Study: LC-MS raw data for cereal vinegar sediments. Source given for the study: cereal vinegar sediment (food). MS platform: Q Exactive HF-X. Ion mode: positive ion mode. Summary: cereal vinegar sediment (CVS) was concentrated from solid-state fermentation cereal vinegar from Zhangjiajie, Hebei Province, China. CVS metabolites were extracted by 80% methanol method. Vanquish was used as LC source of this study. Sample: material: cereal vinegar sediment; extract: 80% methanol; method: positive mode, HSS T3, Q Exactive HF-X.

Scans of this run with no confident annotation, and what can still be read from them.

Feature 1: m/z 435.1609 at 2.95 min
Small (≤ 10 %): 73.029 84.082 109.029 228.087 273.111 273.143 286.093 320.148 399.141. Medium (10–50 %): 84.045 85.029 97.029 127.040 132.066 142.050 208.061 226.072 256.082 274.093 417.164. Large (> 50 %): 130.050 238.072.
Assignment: Tentative composition C17H27N2O11+.
Peak assignments: 73.029 C3H5O2+; 84.045 C4H6NO+; 84.082 C5H10N+; 85.029 C4H5O2+; 97.029 C5H5O2+; 109.029 C6H5O2+; 127.040 C6H7O3+; 130.050 C5H8NO3+; 132.066 C5H10NO3+; 142.050 C6H8NO3+; 208.061 C10H10NO4+; 226.072 C10H12NO5+; 228.087 C10H14NO5+; 238.072 C11H12NO5+ loss of C6H15NO6; 256.082 C11H14NO6+ loss of C6H13NO5; 274.093 C11H16NO7+ loss of C6H11NO4; 286.093 C12H16NO7+ loss of C5H11NO4; 399.141 C17H23N2O9+ loss of 2 H2O

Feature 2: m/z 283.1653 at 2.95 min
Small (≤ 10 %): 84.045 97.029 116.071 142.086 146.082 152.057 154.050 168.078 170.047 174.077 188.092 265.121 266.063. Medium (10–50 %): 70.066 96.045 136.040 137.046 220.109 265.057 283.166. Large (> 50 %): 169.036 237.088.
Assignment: Low-mass fragments fit 154.050 C7H8NO3+, 146.082 C6H12NO3+, 116.071 C5H10NO2+, 97.029 C5H5O2+, 96.045 C5H6NO+, 84.045 C4H6NO+, 70.066 C4H8N+. No formula scored well. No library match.

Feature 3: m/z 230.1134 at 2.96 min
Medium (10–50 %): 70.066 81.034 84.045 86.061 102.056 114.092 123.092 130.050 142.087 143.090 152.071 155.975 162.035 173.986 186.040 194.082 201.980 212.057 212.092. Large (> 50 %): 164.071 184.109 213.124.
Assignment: Likely formula C9H15N3O4 ([M+H]+, ion C9H16N3O4+).

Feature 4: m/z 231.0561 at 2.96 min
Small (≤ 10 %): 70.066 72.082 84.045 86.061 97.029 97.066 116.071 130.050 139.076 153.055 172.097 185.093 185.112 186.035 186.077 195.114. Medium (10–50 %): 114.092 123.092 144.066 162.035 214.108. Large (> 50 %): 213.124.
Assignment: Low-mass fragments fit 144.066 C6H10NO3+, 130.050 C5H8NO3+, 116.071 C5H10NO2+, 86.061 C4H8NO+, 84.045 C4H6NO+, 72.082 C4H10N+, 70.066 C4H8N+. No formula scored well. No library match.

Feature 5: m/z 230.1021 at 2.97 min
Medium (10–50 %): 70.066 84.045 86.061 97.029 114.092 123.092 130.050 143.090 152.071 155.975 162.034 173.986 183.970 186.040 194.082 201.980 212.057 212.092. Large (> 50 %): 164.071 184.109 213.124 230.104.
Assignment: Tentative composition C10H16NO5+.

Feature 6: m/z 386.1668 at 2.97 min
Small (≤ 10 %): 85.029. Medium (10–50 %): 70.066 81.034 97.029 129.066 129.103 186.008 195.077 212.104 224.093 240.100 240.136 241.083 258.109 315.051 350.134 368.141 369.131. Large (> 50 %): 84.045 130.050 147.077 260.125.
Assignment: Likely formula C15H23N5O7 ([M+H]+, ion C15H24N5O7+).
Peak assignments: 70.066 C4H8N+; 81.034 C5H5O+; 84.045 C4H6NO+; 85.029 C4H5O2+; 97.029 C5H5O2+; 129.066 C5H9N2O2+; 129.103 C6H13N2O+; 130.050 C5H8NO3+; 147.077 C5H11N2O3+; 195.077 C9H11N2O3+ loss of C6H13N3O4; 212.104 C9H14N3O3+ loss of C6H10N2O4; 224.093 C11H14NO4+ loss of C4H10N4O3; 240.100 C10H14N3O4+ loss of C5H10N2O3; 240.136 C11H18N3O3+ loss of C4H6N2O4; 241.083 C10H13N2O5+ loss of C5H11N3O2; 260.125 C10H18N3O5+ loss of C5H6N2O2

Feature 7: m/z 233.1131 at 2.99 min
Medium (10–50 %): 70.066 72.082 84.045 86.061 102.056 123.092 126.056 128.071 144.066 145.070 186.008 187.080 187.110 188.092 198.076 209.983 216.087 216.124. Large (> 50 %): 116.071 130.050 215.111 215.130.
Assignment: Neutral losses: NH3 to 216.087, H2O + NH3 to 198.076, CH3NO to 188.092, CH2O2 to 187.110. Low-mass fragments fit 144.066 C6H10NO3+, 130.050 C5H8NO3+, 128.071 C6H10NO2+, 126.056 C6H8NO2+, 123.092 C7H11N2+, 116.071 C5H10NO2+, 102.056 C4H8NO2+, 86.061 C4H8NO+, 84.045 C4H6NO+, 72.082 C4H10N+, 70.066 C4H8N+. Commonly read as 84.045 (glutamate or glutamine fragment), 70.066 (proline immonium), though other structures fit. No formula scored well. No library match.

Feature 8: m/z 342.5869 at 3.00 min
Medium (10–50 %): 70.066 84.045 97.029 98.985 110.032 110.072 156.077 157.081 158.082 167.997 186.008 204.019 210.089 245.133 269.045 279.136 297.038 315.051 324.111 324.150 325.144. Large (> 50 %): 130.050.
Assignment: Low-mass fragments fit 130.050 C5H8NO3+, 110.072 C5H8N3+, 97.029 C5H5O2+, 84.045 C4H6NO+, 70.066 C4H8N+. Commonly read as 84.045 (glutamate or glutamine fragment), 70.066 (proline immonium), though other structures fit. No formula scored well. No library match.

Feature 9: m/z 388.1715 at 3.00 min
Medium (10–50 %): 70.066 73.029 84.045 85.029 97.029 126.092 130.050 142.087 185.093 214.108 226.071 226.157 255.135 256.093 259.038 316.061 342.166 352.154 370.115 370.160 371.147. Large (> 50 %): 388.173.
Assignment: Tentative composition C16H26N3O8+. Another ion of the same compound would help confirm this.
Peak assignments: 70.066 C4H8N+; 73.029 C3H5O2+; 84.045 C4H6NO+; 85.029 C4H5O2+; 97.029 C5H5O2+; 126.092 C7H12NO+; 130.050 C5H8NO3+; 142.087 C7H12NO2+; 185.093 C8H13N2O3+; 214.108 C10H16NO4+ loss of C6H10N2O4; 226.071 C10H12NO5+ loss of C6H14N2O3; 226.157 C11H20N3O2+ loss of C5H6O6; 255.135 C12H19N2O4+ loss of C4H7NO4; 256.093 C10H14N3O5+ loss of C6H12O3; 342.166 C15H24N3O6+ loss of CH2O2; 371.147 C16H23N2O8+ loss of NH3; 388.173 C16H26N3O8+ (precursor)

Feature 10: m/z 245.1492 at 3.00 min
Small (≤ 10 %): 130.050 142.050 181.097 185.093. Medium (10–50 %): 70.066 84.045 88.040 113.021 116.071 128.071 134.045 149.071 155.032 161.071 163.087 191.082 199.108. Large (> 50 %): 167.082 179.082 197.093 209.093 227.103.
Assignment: Likely formula C11H20N2O4 ([M+H]+, ion C11H21N2O4+). Likely class: Carboxylic acids and derivatives.
Peak assignments: 70.066 C4H8N+ loss of C7H13NO4; 84.045 C4H6NO+ loss of C7H15NO3; 88.040 C3H6NO2+ loss of C8H15NO2; 116.071 C5H10NO2+ loss of C6H11NO2; 128.071 C6H10NO2+ loss of C5H11NO2; 130.050 C5H8NO3+ loss of C6H13NO; 134.045 C4H8NO4+ loss of C7H13N; 142.050 C6H8NO3+ loss of C5H13NO; 149.071 C8H9N2O+ loss of C3H12O3; 161.071 C9H9N2O+ loss of C2H12O3; 163.087 C9H11N2O+ loss of C2H10O3; 167.082 C8H11N2O2+ loss of C3H10O2; 179.082 C9H11N2O2+ loss of C2H10O2; 181.097 C9H13N2O2+ loss of C2H8O2; 185.093 C8H13N2O3+ loss of C3H8O; 197.093 C9H13N2O3+ loss of C2H8O; 199.108 C9H15N2O3+ loss of C2H6O

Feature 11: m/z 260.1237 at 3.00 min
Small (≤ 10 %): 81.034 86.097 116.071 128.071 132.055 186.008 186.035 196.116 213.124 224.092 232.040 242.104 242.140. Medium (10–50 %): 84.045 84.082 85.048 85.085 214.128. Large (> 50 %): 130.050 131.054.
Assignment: Low-mass fragments fit 130.050 C5H8NO3+, 84.082 C5H10N+, 84.045 C4H6NO+, 81.034 C5H5O+. Commonly read as 84.082 (lysine or pipecolate immonium), 84.045 (glutamate or glutamine fragment), though other structures fit. No formula scored well. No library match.

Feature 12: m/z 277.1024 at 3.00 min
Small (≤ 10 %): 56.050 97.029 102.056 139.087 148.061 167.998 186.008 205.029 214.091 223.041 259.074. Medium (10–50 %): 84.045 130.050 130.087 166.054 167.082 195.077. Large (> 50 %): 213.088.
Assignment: Tentatively .gamma.-Glutamyl-L-glutamic Acid, NC(CCC(=O)NC(CCC(=O)O)C(=O)O)C(=O)O or a related isomer (C10H16N2O7, [M+H]+). Likely class: Carboxylic acids and derivatives.
Peak assignments: 84.045 C4H6NO+ loss of C6H11NO6; 102.056 C4H8NO2+ loss of C6H9NO5; 130.050 C5H8NO3+ loss of C5H9NO4; 130.087 C6H12NO2+ loss of C4H5NO5; 148.061 C5H10NO4+ loss of C5H7NO3; 167.082 C8H11N2O2+ loss of C2H6O5; 195.077 C9H11N2O3+ loss of CH6O4; 213.088 C9H13N2O4+ loss of CH2O2 + H2O

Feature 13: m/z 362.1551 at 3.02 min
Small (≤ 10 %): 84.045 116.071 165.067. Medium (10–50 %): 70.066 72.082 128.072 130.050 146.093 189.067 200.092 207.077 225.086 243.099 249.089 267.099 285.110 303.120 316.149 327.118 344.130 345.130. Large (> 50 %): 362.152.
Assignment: Neutral losses: NH3 to 345.130. Low-mass fragments fit 146.093 C5H12N3O2+, 130.050 C5H8NO3+, 128.072 C6H10NO2+, 116.071 C5H10NO2+, 84.045 C4H6NO+, 72.082 C4H10N+, 70.066 C4H8N+. Commonly read as 84.045 (glutamate or glutamine fragment), 70.066 (proline immonium), though other structures fit. No formula scored well. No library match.

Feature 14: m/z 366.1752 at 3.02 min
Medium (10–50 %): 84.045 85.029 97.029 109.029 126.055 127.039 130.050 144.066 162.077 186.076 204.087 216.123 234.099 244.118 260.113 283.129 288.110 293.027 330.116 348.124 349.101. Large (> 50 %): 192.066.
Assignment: Low-mass fragments fit 162.077 C6H12NO4+, 144.066 C6H10NO3+, 130.050 C5H8NO3+, 127.039 C6H7O3+, 126.055 C6H8NO2+, 109.029 C6H5O2+, 97.029 C5H5O2+, 85.029 C4H5O2+, 84.045 C4H6NO+. Commonly read as 84.045 (glutamate or glutamine fragment), though other structures fit. No formula scored well. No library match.

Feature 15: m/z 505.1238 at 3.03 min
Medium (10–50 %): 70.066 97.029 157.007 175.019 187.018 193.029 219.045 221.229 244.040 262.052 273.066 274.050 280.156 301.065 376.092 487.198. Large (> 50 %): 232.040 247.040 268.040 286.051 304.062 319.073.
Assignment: Low-mass fragments fit 97.029 C5H5O2+, 70.066 C4H8N+. Formula candidates: C26H21N2O9+, score 0.33; C18H25N4O11S+, score 0.11. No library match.

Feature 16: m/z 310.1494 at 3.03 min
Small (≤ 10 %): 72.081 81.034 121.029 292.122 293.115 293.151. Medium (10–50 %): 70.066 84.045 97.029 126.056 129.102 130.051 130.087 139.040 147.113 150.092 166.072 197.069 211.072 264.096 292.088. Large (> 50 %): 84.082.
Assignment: Tentative composition C12H24NO8+.
Peak assignments: 70.066 C4H8N+; 72.081 C4H10N+; 81.034 C5H5O+; 84.045 C4H6NO+; 84.082 C5H10N+; 97.029 C5H5O2+; 121.029 C7H5O2+ loss of C5H19NO6; 126.056 C6H8NO2+ loss of C6H16O6; 130.051 C5H8NO3+ loss of C7H16O5; 130.087 C6H12NO2+ loss of C6H12O6; 139.040 C7H7O3+ loss of C5H17NO5; 150.092 C9H12NO+ loss of C3H12O7; 166.072 C5H12NO5+ loss of C7H12O3; 197.069 C9H11NO4+•

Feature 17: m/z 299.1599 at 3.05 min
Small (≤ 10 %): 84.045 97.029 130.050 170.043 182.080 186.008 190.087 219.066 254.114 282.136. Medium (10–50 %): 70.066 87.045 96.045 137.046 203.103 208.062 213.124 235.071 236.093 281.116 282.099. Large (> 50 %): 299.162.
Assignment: Tentative composition C14H23N2O5+.
Peak assignments: 70.066 C4H8N+; 84.045 C4H6NO+; 87.045 C4H7O2+; 96.045 C5H6NO+; 97.029 C5H5O2+; 130.050 C5H8NO3+ loss of C9H15NO2; 190.087 C11H12NO2+ loss of C3H11NO3; 203.103 C8H15N2O4+ loss of C6H8O; 213.124 C10H17N2O3+ loss of C4H6O2; 236.093 C12H14NO4+ loss of C2H9NO; 282.136 C14H20NO5+ loss of NH3; 299.162 C14H23N2O5+ (precursor)

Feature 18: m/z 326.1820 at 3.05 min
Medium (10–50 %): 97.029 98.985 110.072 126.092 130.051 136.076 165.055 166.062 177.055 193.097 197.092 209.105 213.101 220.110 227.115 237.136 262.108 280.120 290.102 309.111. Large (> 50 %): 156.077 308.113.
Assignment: Tentative composition C14H24N5O4+. The call may need more than this one scan.
Peak assignments: 97.029 C5H5O2+; 110.072 C5H8N3+; 126.092 C7H12NO+; 130.051 C5H8NO3+ loss of C9H16N4O; 136.076 C8H10NO+ loss of C6H14N4O3; 156.077 C6H10N3O2+ loss of C8H14N2O2; 165.055 C9H9O3+ loss of C5H15N5O; 166.062 C7H8N3O2+ loss of C7H16N2O2; 177.055 C10H9O3+ loss of C4H15N5O; 193.097 C10H13N2O2+ loss of C4H11N3O2; 197.092 C9H13N2O3+ loss of C5H11N3O; 209.105 C11H15NO3+•; 213.101 C10H15NO4+•; 227.115 C9H15N4O3+ loss of C5H9NO; 237.136 C11H17N4O2+ loss of C3H7NO2; 262.108 C12H14N4O3+•
Possible structures for C14H23N5O4 [M+H]+ (probability): 0.30 CC(N)C(=O)NC(Cc1cnc[nH]1)C(=O)NC(C(=O)O)C(C)C; 0.70 not listed

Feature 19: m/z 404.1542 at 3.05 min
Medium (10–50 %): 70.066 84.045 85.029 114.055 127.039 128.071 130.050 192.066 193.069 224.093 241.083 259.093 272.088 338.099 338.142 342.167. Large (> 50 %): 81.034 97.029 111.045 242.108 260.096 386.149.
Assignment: Neutral losses: C6H12O6 to 224.093. Low-mass fragments fit 130.050 C5H8NO3+, 128.071 C6H10NO2+, 127.039 C6H7O3+, 114.055 C5H8NO2+, 111.045 C6H7O2+, 97.029 C5H5O2+, 85.029 C4H5O2+, 84.045 C4H6NO+, 81.034 C5H5O+, 70.066 C4H8N+. Commonly read as 84.045 (glutamate or glutamine fragment), 70.066 (proline immonium), though other structures fit. No formula scored well. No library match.

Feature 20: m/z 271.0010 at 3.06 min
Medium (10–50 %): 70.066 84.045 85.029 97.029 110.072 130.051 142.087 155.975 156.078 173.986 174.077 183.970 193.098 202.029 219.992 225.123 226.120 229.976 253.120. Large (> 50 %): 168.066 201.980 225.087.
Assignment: Low-mass fragments fit 97.029 C5H5O2+, 85.029 C4H5O2+, 70.066 C4H8N+. Commonly read as 70.066 (proline immonium), though other structures fit. No formula scored well. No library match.

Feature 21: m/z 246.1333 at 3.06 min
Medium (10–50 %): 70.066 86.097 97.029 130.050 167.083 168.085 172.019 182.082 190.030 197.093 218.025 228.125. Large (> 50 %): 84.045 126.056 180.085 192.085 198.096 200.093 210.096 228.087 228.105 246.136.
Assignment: Tentative composition C11H20NO5+.

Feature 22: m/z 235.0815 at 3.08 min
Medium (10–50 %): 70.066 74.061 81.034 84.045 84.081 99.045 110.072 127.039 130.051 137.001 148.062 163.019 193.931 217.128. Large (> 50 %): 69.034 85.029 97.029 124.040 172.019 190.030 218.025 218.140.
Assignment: Low-mass fragments fit 130.051 C5H8NO3+, 127.039 C6H7O3+, 124.040 C6H6NO2+, 110.072 C5H8N3+, 99.045 C5H7O2+, 97.029 C5H5O2+, 85.029 C4H5O2+, 84.081 C5H10N+, 84.045 C4H6NO+, 81.034 C5H5O+, 74.061 C3H8NO+, 69.034 C4H5O+. Commonly read as 110.072 (histidine immonium), 84.081 (lysine or pipecolate immonium), 84.045 (glutamate or glutamine fragment), though other structures fit. No formula scored well. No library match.
